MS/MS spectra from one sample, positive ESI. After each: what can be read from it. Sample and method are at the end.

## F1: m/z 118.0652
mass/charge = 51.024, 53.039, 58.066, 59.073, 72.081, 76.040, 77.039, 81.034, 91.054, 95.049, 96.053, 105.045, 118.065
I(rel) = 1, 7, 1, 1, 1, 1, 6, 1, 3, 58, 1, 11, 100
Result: Ion formula probably C8H8N+. It comes off at 1.6 min.

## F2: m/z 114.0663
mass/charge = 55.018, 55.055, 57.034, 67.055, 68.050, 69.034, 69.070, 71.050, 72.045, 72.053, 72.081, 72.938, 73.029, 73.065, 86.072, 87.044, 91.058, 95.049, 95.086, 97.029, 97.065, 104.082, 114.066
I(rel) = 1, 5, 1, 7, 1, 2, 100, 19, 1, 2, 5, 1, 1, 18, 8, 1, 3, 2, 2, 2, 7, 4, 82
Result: Ion formula probably C4H8N3O+. This spectrum alone may not be enough to confirm it. Much of the strong signal is not assigned to this ion. It comes off at 1.8 min.

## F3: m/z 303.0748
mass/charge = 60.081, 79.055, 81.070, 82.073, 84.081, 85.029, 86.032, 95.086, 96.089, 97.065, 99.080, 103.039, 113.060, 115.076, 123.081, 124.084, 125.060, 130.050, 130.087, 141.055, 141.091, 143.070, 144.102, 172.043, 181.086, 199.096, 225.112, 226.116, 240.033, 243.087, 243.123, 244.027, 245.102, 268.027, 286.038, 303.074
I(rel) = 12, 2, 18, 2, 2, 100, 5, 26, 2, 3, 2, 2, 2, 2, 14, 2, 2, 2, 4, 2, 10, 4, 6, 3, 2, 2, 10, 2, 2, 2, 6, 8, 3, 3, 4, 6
label = C3H10N+, -, C6H9+, -, -, C4H5O2+, -, C7H11+, -, -, -, -, -, -, C8H11O+, -, -, -, -, -, C8H13O2+, C7H11O3+, C7H14NO2+, -, -, -, -, -, -, -, -, -, -, -, -, C13H16KN2O4+ precursor
Result: [M+K]+ of C13H16N2O4, probably Phenylacetylglutamine, NC(=O)CCC(NC(=O)Cc1ccccc1)C(=O)O. Likely class: Carboxylic acids and derivatives. Another ion of the same compound would help confirm this. (p = 0.83). It comes off at 1.7 min.

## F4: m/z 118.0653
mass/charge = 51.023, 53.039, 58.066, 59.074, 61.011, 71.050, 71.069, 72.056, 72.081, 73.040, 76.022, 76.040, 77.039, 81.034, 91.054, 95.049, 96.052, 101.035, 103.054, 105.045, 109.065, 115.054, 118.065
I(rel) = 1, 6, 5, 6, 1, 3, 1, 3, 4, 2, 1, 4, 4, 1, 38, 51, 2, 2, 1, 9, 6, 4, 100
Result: Composition C8H8N+; not identified further. It comes off at 1.8 min.

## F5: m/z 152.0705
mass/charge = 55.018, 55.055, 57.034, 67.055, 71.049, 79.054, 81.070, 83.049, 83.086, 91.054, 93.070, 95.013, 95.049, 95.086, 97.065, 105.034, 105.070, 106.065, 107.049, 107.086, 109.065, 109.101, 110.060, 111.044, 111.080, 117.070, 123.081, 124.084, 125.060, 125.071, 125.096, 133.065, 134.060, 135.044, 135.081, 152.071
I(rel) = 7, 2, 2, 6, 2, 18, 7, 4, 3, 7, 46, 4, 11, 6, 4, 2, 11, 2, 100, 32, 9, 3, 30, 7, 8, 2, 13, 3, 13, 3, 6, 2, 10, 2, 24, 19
label = C3H3O+ (loss of C5H7NO), -, -, C5H7+ (loss of C3H3NO2), -, C6H7+ (loss of C2H3NO2), C6H9+ (loss of C2HNO2), -, -, C7H7+ (loss of CH3NO2), C7H9+ (loss of CHNO2), C5H3O2+ (loss of C3H7N), C6H7O+ (loss of C2H3NO), -, C6H9O+ (loss of C2HNO), -, -, -, C7H7O+ (loss of CH3NO), -, C7H9O+ (loss of HNCO), -, C6H8NO+ (loss of C2H2O), C6H7O2+ (loss of C2H3N), -, -, -, -, C7H9O2+ (loss of HCN), -, -, -, C8H8NO+ (loss of H2O), -, -, C8H10NO2+ precursor
Result: Ion C8H10NO2+, likely [M+H]+ of C8H9NO2; structure open. (p = 0.74). It comes off at 1.5 min.
Structure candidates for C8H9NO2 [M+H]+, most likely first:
Acetaminophen, CC(=O)Nc1ccc(O)cc1 (0.19)
1,2,3,6-Tetrahydrophthalimide, O=C1NC(=O)C2CC=CCC12 (0.11)
2-Acetamidophenol, CC(=O)Nc1ccccc1O (0.05)
something else (0.65)

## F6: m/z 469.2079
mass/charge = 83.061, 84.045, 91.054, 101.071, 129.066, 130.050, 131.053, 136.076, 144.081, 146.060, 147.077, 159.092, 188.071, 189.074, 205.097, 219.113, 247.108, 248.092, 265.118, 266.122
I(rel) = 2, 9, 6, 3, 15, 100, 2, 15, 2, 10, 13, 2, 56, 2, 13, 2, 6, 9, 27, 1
label = -, C4H6NO+, C7H7+, -, C5H9N2O2+, C5H8NO3+, -, C8H10NO+, -, C9H8NO+, C5H11N2O3+, -, C11H10NO2+, -, C11H13N2O2+, -, C13H15N2O3+, C13H14NO4+, C13H17N2O4+, -
Result: Ion formula probably C24H29N4O6+. Likely class: Carboxylic acids and derivatives. (p = 0.76). It comes off at 1.6 min.

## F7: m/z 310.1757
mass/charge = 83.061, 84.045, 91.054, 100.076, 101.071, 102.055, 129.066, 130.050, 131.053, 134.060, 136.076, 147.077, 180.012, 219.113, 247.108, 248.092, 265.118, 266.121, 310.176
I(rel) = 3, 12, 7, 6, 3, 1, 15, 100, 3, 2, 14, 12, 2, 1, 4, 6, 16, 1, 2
label = -, C4H6NO+, C7H7+, C5H10NO+, -, -, C5H9N2O2+, C5H8NO3+, -, -, C8H10NO+, C5H11N2O3+, -, -, -, -, C13H17N2O4+ (loss of C2H7N), -, C15H24N3O4+ precursor
Result: Ion formula probably C15H24N3O4+. Likely class: Carboxylic acids and derivatives. (p = 0.89). It comes off at 1.5 min.

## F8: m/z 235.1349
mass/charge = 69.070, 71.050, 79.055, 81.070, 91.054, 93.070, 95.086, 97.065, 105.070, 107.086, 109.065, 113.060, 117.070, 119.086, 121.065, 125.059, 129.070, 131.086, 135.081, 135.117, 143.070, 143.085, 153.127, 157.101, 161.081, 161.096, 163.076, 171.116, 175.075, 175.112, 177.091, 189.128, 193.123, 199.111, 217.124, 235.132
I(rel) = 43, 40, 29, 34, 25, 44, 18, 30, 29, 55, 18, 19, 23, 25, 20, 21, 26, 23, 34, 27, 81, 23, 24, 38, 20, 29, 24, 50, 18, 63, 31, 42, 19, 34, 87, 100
label = C5H9+, C4H7O+, C6H7+, C6H9+, C7H7+, C7H9+, C7H11+, C6H9O+, C8H9+, C8H11+, C7H9O+, C6H9O2+, C9H9+, C9H11+, C8H9O+, C7H9O2+, C10H9+, C10H11+, C9H11O+, C10H15+, C7H11O3+ (loss of C7H8), C11H11+ (loss of C3H8O3), C10H17O+ (loss of C4H2O2), C12H13+ (loss of C2H6O3), -, C11H13O+ (loss of C3H6O2), C10H11O2+ (loss of C4H8O), C13H15+ (loss of CH2O2 + H2O), C11H11O2+ (loss of C3H8O), C12H15O+ (loss of C2H4O2), C11H13O2+ (loss of C3H6O), C13H17O+ (loss of CH2O2), C12H17O2+ (loss of C2H2O), C14H15O+ (loss of 2 H2O), -, C14H19O3+ precursor
Result: Composition C14H19O3+; not identified further. (p = 0.92). It comes off at 1.8 min.

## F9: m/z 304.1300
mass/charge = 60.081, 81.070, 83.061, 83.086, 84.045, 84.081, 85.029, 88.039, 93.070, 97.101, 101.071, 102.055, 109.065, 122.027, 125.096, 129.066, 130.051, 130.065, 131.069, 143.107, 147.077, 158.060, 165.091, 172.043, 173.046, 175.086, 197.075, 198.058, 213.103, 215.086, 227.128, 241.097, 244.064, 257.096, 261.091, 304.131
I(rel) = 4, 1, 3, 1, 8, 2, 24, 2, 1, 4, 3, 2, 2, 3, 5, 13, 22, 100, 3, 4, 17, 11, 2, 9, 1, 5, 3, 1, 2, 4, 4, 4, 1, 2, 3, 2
label = -, -, -, -, C4H6NO+, -, C4H5O2+, -, -, C7H13+, -, -, -, -, C8H13O+, C5H9N2O2+, C5H8NO3+, C9H8N+, -, -, C5H11N2O3+, C10H8NO+, -, -, -, C10H11N2O+, -, -, -, -, -, C14H13N2O2+ (loss of CH5NO2), -, -, -, C15H18N3O4+ precursor
Result: [M+H]+ of C15H17N3O4; best candidate, uncertain: indol-3-ylacetylglutamine, NC(=O)CCC(NC(=O)Cc1c[nH]c2ccccc12)C(=O)O. Likely class: Carboxylic acids and derivatives. (p = 0.70). It comes off at 1.9 min.
Structure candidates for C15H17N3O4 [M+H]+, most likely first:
indol-3-ylacetylglutamine, NC(=O)CCC(NC(=O)Cc1c[nH]c2ccccc12)C(=O)O (0.70)
something else (0.30)

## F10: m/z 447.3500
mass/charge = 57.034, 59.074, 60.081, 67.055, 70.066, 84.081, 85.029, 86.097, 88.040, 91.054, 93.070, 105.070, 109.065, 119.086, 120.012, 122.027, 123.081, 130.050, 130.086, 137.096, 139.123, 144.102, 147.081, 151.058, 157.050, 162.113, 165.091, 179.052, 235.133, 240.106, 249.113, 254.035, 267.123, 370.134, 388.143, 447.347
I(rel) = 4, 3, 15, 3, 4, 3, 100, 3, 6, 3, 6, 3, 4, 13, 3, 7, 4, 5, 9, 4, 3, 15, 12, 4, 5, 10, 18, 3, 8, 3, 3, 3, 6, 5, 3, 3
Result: Small ions: 144.102 C7H14NO2+, 130.086 C6H12NO2+, 119.086 C9H11+, 93.070 C7H9+, 88.040 C3H6NO2+, 85.029 C4H5O2+, 60.081 C3H10N+. Often a marker: 85.029 (the acylcarnitine marker); isomers are possible. It comes off at 1.6 min.

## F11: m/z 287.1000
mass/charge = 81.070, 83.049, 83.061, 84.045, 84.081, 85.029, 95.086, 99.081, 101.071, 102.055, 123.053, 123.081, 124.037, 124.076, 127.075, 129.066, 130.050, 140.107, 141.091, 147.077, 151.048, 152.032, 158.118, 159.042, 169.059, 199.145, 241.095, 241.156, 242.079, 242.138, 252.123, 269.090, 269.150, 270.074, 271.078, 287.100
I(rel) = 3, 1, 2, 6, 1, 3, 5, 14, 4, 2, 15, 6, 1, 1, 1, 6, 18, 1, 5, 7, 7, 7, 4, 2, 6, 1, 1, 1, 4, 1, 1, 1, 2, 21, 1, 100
label = C6H9+, C5H7O+, C4H7N2+, C4H6NO+, C5H10N+, C4H5O2+, C7H11+, C6H11O+, C4H9N2O+, C4H8NO2+, C4H8N2NaO+, C8H11O+, C4H7NNaO2+, C7H10NO+, C7H11O2+, C5H9N2O2+, C5H8NO3+, C8H14NO+, C8H13O2+, C5H11N2O3+, C5H8N2NaO2+, C5H7NNaO3+, -, C8H8NaO2+, C5H10N2NaO3+, -, C12H14N2NaO2+ (loss of CH2O2), -, C12H13NNaO3+ (loss of CH3NO), -, -, C13H14N2NaO3+ (loss of H2O), -, C13H13NNaO4+ (loss of NH3), -, C13H16N2NaO4+ precursor
Result: [M+Na]+ of C13H16N2O4; best candidate, uncertain: Phenylacetylglutamine, NC(=O)CCC(NC(=O)Cc1ccccc1)C(=O)O. Likely class: Carboxylic acids and derivatives. (p = 0.65). It comes off at 1.5 min.
Structure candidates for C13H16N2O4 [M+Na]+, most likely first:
Phenylacetylglutamine, NC(=O)CCC(NC(=O)Cc1ccccc1)C(=O)O (0.65)
something else (0.35)

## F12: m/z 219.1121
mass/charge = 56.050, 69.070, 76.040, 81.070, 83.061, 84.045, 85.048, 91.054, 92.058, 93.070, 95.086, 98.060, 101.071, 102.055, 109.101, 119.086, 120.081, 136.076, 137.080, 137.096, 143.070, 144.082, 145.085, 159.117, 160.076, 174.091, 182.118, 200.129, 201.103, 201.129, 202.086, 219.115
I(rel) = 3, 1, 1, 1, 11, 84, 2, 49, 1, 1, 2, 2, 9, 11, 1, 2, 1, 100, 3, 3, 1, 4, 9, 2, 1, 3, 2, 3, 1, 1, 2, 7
label = -, -, -, -, C4H7N2+, C4H6NO+, -, C7H7+, -, -, -, -, C4H9N2O+, C4H8NO2+, -, -, -, C8H10NO+ (loss of C4H5NO), -, -, -, -, -, -, -, -, -, -, -, -, -, C12H15N2O2+ precursor
Result: Ion C12H15N2O2+, likely [M+H]+ of C12H14N2O2; structure open. (p = 0.86). It comes off at 1.7 min.

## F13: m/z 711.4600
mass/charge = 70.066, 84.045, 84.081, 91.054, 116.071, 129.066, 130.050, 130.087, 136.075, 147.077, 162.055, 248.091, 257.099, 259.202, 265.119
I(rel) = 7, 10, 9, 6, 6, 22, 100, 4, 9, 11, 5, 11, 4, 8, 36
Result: Small ions: 147.077 C5H11N2O3+, 130.050 C5H8NO3+, 129.066 C5H9N2O2+, 116.071 C5H10NO2+, 91.054 C7H7+, 84.081 C5H10N+, 84.045 C4H6NO+, 70.066 C4H8N+. It comes off at 1.6 min.

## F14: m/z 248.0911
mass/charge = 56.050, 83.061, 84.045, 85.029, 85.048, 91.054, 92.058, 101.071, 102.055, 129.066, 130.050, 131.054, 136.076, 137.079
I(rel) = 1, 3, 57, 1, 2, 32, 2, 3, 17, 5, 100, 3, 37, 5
label = -, -, C4H6NO+, -, -, C7H7+, -, -, C4H8NO2+, -, C5H8NO3+, -, C8H10NO+, -
Result: Tentatively N-Phenylacetylglutamic acid, O=C(O)CCC(NC(=O)Cc1ccccc1)C(=O)O or a related isomer (C13H15NO5, [M+H-H2O]+). Likely class: Carboxylic acids and derivatives. (p = 0.63). It comes off at 1.6 min.
Structure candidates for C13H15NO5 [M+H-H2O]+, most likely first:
N-Phenylacetylglutamic acid, O=C(O)CCC(NC(=O)Cc1ccccc1)C(=O)O (0.45)
something else (0.55)

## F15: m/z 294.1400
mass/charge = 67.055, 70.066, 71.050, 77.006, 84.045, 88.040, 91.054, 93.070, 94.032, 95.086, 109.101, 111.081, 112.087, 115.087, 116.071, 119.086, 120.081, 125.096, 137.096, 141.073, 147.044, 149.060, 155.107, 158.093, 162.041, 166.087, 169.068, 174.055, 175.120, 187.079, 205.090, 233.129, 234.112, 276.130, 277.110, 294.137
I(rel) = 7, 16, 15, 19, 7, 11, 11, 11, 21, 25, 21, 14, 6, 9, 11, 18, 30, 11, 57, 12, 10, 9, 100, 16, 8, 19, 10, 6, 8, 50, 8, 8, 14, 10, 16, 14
label = C5H7+, C4H8N+, C4H7O+, C2H5OS+, C4H6NO+, C3H6NO2+, C7H7+, C7H9+, C2H8NOS+, C7H11+, C8H13+, C7H11O+, -, -, C5H10NO2+, C9H11+, C8H10N+, C8H13O+, C9H13O+, C8H13S+, C9H7O2+, C9H9O2+, C9H15O2+, -, -, C9H12NO2+, C9H13OS+, -, -, C9H15O2S+, C9H17O3S+ (loss of C3H7NO2), -, -, -, C12H21O5S+ (loss of NH3), C12H24NO5S+ precursor
Result: Ion formula probably C12H24NO5S+. (p = 0.77). It comes off at 1.7 min.

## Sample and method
Sample origin: Homo sapiens
Instrument: Q Exactive
Sample metadata: material: urine; clinical group: healthy; extract: methanol; method: C18 positive ESI, Q Exactive
Data set: Amerindians UrbanizationGradient
Keywords: feces, urine, skin, urban
